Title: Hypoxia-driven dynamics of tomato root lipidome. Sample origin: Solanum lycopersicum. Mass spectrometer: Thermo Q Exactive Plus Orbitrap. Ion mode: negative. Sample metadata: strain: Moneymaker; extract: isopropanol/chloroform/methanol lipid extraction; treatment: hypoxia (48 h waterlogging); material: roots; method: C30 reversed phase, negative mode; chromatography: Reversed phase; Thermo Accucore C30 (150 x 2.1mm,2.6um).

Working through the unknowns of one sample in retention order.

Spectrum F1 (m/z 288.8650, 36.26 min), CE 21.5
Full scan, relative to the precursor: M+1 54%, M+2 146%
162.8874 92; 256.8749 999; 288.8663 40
Likely inorganic or metal-containing ion. (p = 0.65)

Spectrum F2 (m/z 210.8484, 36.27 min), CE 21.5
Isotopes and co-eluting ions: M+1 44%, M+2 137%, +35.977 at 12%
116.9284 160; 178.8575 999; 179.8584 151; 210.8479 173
Likely inorganic or metal-containing ion. (p = 0.80)

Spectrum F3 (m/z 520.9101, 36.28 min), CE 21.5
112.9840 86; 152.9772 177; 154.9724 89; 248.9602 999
Likely inorganic or metal-containing ion. (p = 0.80)

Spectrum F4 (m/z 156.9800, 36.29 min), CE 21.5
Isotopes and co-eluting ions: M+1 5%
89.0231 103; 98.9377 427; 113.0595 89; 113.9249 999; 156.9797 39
Likely inorganic or metal-containing ion. (p = 0.80)

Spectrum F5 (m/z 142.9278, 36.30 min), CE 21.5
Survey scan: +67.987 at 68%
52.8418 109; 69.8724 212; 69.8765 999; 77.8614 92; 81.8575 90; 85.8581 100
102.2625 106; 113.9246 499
Likely inorganic or metal-containing ion. This scan alone may not settle the call. (p = 0.78)

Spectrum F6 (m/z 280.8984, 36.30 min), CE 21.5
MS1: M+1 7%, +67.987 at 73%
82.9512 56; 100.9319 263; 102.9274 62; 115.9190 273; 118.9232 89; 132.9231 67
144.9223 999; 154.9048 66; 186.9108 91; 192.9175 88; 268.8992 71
Likely inorganic or metal-containing ion. (p = 0.80)

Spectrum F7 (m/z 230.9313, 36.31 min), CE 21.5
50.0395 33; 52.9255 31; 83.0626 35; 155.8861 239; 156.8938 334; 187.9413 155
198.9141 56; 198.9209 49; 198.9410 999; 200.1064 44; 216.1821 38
Likely inorganic or metal-containing ion. (p = 0.80)

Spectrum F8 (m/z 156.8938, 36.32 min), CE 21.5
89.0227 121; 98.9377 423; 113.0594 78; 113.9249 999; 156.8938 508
Likely inorganic or metal-containing ion. (p = 0.80) The spectrum may be mixed.

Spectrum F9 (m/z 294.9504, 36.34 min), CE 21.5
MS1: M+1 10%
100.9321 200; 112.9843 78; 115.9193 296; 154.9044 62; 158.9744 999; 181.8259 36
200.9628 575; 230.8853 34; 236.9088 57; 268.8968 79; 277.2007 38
Likely inorganic or metal-containing ion. (p = 0.80)

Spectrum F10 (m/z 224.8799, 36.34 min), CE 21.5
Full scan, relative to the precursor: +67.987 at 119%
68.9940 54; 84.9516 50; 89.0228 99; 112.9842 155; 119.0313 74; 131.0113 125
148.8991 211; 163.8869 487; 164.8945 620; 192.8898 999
Likely inorganic or metal-containing ion. (p = 0.80)

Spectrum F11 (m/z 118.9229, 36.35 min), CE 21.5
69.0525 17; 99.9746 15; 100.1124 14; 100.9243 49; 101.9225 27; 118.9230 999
Likely inorganic or metal-containing ion. (p = 0.65) The spectrum may be mixed.

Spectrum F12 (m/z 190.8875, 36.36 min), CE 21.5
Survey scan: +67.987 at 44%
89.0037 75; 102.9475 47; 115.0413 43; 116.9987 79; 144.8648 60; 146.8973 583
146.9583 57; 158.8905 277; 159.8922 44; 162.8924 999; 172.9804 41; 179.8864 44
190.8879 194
Likely inorganic or metal-containing ion. (p = 0.80)

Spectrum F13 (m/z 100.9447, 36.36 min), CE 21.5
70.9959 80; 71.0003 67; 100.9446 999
Likely inorganic or metal-containing ion. This scan alone may not settle the call. (p = 0.76) The spectrum may be mixed.

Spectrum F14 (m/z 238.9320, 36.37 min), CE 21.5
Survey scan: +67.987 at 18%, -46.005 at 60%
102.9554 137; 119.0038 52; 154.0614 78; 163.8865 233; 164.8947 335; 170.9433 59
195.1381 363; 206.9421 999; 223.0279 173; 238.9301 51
Likely inorganic or metal-containing ion. (p = 0.80)

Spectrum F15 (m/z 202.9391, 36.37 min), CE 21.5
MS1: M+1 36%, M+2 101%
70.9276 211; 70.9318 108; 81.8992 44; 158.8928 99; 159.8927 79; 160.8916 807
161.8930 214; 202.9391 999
Likely inorganic or metal-containing ion. (p = 0.80)

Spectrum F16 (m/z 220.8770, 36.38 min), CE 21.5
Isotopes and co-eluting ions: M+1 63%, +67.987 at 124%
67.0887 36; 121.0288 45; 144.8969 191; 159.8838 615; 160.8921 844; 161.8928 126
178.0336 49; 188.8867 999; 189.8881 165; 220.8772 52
Likely inorganic or metal-containing ion. (p = 0.80)

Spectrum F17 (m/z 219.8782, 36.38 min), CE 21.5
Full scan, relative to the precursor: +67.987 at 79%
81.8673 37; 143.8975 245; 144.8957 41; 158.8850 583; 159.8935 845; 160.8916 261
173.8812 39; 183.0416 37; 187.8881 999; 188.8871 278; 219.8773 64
Likely inorganic or metal-containing ion. (p = 0.80)

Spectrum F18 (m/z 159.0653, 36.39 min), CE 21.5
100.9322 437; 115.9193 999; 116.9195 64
Likely inorganic or metal-containing ion. (p = 0.80) The spectrum may be mixed.

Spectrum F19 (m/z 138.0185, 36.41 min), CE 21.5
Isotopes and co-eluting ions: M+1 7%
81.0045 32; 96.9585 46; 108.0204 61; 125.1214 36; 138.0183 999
Likely inorganic or metal-containing ion. This scan alone may not settle the call. (p = 0.78)
